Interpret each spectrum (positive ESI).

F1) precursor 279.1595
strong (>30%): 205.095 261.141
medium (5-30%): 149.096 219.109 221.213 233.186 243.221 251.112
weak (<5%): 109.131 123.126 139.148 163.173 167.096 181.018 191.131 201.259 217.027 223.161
Tentative composition C16H23O4+. A better scan would help confirm this. Some main peaks are unassigned, so the spectrum may be mixed. Retention time: 5 s.

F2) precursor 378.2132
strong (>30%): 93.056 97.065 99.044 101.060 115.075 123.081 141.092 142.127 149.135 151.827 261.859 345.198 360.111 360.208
Tentative composition C17H32NO8+. A better scan would help confirm this. Confidence 0.74. Retention time: 7 s.
Peaks: 141.092 C8H13O2+; 123.081 C8H11O+; 115.075 C6H11O2+; 101.060 C5H9O2+; 99.044 C5H7O2+; 97.065 C6H9O+

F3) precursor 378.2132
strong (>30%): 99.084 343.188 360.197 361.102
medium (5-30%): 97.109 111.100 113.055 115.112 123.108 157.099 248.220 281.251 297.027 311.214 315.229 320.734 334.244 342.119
Tentative composition C18H28N5O4+. A better scan would help confirm this. Retention time: 9 s.

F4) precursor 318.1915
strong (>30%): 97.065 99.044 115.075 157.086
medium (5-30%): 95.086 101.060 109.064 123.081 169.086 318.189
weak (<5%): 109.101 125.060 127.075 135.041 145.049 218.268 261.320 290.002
C15H28NO6+; most likely C15H24O6 as [M+NH4]+. No structure assigned. Confidence 0.87. Retention time: 21 s.
Peaks: 318.189 C15H28NO6+ precursor; 169.086 C9H13O3+; 157.086 C8H13O3+; 145.049 C6H9O4+; 125.060 C7H9O2+; 123.081 C8H11O+; 115.075 C6H11O2+; 109.101 C8H13+; 109.064 C7H9O+; 101.060 C5H9O2+; 99.044 C5H7O2+; 97.065 C6H9O+; 95.086 C7H11+
Chance of each structure for C15H24O6 [M+NH4]+: CC=COC1C(C2COC(C)(C)O2)OC2OC(C)(C)OC21 11%; something else 89%

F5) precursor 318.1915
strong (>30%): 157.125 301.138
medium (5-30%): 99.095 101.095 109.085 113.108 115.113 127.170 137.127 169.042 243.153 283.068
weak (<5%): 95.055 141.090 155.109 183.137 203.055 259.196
The ion is C15H28NO6+. A better scan would help confirm this. Some main peaks are unassigned, so the spectrum may be mixed. Retention time: 22 s.

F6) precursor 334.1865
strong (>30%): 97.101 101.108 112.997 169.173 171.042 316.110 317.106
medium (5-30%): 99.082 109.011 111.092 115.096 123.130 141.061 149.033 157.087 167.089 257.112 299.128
Small ions: 111.092 C6H11N2+. Retention time: 28 s.

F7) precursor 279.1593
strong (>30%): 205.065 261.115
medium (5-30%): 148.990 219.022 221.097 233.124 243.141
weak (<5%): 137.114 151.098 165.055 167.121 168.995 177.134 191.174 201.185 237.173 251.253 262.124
The ion is C16H23O4+. A better scan would help confirm this. Some main peaks are unassigned, so the spectrum may be mixed. Retention time: 30 s.

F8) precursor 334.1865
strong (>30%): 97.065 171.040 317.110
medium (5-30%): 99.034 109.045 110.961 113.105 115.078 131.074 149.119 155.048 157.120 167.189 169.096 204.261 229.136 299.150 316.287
Mass differences fit H2O + NH3 to 299.150. Small ions: 97.065 C6H9O+. Retention time: 41 s.

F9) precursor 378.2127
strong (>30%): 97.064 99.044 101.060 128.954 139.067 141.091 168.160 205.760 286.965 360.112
The ion is C17H32NO8+. A better scan would help confirm this. Retention time: 44 s.

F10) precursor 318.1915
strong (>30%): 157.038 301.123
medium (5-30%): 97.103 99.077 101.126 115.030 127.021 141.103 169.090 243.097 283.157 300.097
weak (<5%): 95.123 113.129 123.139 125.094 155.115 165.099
The ion is C15H28NO6+. A better scan would help confirm this. Some main peaks are unassigned, so the spectrum may be mixed. Retention time: 48 s.

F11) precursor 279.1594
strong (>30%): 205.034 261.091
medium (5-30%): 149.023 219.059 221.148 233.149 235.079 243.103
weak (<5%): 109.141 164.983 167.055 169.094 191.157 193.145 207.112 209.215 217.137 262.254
Tentative composition C16H23O4+. Some main peaks are unassigned, so the spectrum may be mixed. Retention time: 55 s.

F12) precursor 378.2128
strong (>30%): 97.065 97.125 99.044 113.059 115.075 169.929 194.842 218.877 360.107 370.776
Tentative composition C17H32NO8+. Confidence 0.51. Retention time: 57 s.
Peaks: 115.075 C6H11O2+; 113.059 C6H9O2+; 99.044 C5H7O2+; 97.065 C6H9O+

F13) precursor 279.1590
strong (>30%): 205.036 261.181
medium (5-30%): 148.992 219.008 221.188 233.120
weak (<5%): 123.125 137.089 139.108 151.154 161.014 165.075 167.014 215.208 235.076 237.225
The ion is C16H23O4+. A better scan would help confirm this. Some main peaks are unassigned, so the spectrum may be mixed. Retention time: 67 s.

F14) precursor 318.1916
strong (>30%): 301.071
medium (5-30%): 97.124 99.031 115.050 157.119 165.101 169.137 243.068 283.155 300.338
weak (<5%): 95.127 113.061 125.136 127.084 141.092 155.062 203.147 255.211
The ion is C15H28NO6+. A better scan would help confirm this. Some main peaks are unassigned, so the spectrum may be mixed. Retention time: 72 s.

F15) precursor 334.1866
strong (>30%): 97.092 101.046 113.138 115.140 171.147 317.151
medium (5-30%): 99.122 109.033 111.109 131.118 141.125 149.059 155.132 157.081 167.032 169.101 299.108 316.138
Tentative composition C15H28NO7+. A better scan would help confirm this. Some main peaks are unassigned, so the spectrum may be mixed. Retention time: 79 s.

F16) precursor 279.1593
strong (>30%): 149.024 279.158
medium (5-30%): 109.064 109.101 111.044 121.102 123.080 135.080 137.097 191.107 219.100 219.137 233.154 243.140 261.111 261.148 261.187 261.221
C16H23O4+; most likely C16H22O4 as [M+H]+. No structure assigned. Confidence 1.00. Retention time: 79 s.
Peaks: 279.158 C16H23O4+ precursor; 261.148 C16H21O3+ (loss of H2O); 233.154 C15H21O2+ (loss of CH2O2); 191.107 C12H15O2+ (loss of C4H8O2); 149.024 C8H5O3+; 137.097 C9H13O+; 135.080 C9H11O+; 123.080 C8H11O+; 121.102 C9H13+; 111.044 C6H7O2+; 109.101 C8H13+; 109.064 C7H9O+
Chance of each structure for C16H22O4 [M+H]+: Dibutyl phthalate, CCCCOC(=O)c1ccccc1C(=O)OCCCC 17%; Octyl hydrogen phthalate, CCCCCCCCOC(=O)c1ccccc1C(=O)O 5%; MEHP, CCCCC(CC)COC(=O)c1ccccc1C(=O)O 4%; something else 74%

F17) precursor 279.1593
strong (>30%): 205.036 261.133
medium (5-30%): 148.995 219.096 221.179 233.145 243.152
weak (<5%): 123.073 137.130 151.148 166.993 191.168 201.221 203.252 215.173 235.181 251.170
The ion is C16H23O4+. A better scan would help confirm this. Some main peaks are unassigned, so the spectrum may be mixed. Retention time: 80 s.

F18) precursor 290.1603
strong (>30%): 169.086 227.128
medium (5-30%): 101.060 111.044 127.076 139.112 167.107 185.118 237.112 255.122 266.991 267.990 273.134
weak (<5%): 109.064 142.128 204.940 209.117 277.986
C13H24NO6+; most likely C13H20O6 as [M+NH4]+. No structure assigned. Confidence 0.89. Retention time: 80 s.
Peaks: 273.134 C13H21O6+ (loss of NH3); 237.112 C13H17O4+ (loss of 2 H2O + NH3); 227.128 C12H19O4+ (loss of CH5NO2); 185.118 C10H17O3+; 169.086 C9H13O3+; 167.107 C10H15O2+; 139.112 C9H15O+; 127.076 C7H11O2+; 111.044 C6H7O2+; 101.060 C5H9O2+
Chance of each structure for C13H20O6 [M+NH4]+: 6,8-dioxotridecanedioic acid, O=C(O)CCCCC(=O)CC(=O)CCCCC(=O)O 5%; CCC1CC(=O)OC(C)CC(=O)OC(C)CC(=O)O1 3%; CC(C)(CC(=O)CC(=O)CC(C)(C)C(=O)O)C(=O)O (in silico) 3%; something else 89%

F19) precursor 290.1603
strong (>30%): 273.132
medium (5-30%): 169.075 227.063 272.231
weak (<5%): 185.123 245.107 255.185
Tentative composition C13H24NO6+. A better scan would help confirm this. Retention time: 81 s.

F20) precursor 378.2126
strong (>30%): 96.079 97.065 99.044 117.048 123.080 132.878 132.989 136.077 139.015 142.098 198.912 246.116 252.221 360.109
Tentative composition C17H32NO8+. A better scan would help confirm this. Retention time: 82 s.

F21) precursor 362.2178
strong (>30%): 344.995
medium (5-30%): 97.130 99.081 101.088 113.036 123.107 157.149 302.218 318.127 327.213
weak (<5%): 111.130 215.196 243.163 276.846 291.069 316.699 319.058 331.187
Tentative composition C17H32NO7+. A better scan would help confirm this. Some main peaks are unassigned, so the spectrum may be mixed. Retention time: 88 s.

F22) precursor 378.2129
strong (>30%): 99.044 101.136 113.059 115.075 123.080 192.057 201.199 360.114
C17H32NO8+; most likely C17H28O8 as [M+NH4]+. No structure assigned. A better scan would help confirm this. Confidence 0.70. Retention time: 95 s.
Peaks: 192.057 C14H8O+•; 123.080 C8H11O+; 115.075 C6H11O2+; 113.059 C6H9O2+; 99.044 C5H7O2+

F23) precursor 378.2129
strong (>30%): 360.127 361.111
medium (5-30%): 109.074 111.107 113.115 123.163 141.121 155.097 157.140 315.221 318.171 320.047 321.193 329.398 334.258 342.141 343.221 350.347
Tentative composition C17H32NO8+. A better scan would help confirm this. Some main peaks are unassigned, so the spectrum may be mixed. Retention time: 96 s.

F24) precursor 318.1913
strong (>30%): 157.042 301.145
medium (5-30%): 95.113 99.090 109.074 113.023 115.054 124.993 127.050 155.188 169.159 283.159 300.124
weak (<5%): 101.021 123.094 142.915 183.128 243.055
The ion is C15H28NO6+. A better scan would help confirm this. Some main peaks are unassigned, so the spectrum may be mixed. Retention time: 97 s.

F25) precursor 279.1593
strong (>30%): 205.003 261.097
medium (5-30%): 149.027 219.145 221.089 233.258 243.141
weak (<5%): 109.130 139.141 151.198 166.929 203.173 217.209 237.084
The ion is C16H23O4+. A better scan would help confirm this. Some main peaks are unassigned, so the spectrum may be mixed. Retention time: 105 s.

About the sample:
Acquired on: LTQ Velos ETD
Run type: pooled QC
Method: lipidomics LC-MS/MS positive mode
Dataset: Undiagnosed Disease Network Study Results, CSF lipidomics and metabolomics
